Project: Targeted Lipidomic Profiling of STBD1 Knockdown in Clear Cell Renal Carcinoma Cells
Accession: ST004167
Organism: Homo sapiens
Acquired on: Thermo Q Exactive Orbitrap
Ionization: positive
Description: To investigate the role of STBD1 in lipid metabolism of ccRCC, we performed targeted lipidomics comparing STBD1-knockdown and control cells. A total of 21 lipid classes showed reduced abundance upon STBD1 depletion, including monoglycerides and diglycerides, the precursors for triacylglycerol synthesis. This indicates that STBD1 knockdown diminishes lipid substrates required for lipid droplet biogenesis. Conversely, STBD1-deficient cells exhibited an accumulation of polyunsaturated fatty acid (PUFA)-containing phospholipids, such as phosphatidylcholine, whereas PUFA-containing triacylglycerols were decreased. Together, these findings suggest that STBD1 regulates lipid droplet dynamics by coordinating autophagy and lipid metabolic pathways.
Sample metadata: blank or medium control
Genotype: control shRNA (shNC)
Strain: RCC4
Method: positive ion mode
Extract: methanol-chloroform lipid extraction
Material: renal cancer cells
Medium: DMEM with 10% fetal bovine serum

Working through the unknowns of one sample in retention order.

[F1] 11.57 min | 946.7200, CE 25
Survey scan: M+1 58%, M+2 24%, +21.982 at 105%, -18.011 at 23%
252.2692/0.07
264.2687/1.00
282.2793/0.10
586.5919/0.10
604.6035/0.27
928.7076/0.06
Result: The ion is C52H100NO13+.

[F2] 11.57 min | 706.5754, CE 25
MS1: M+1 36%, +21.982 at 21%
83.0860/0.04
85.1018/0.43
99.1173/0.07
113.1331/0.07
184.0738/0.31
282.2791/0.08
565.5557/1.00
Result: The ion is C39H81NO7P+.

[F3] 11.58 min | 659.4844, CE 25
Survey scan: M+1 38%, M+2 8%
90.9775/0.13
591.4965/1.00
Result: Formula candidates: C35H67N2O9+, score 0.20.
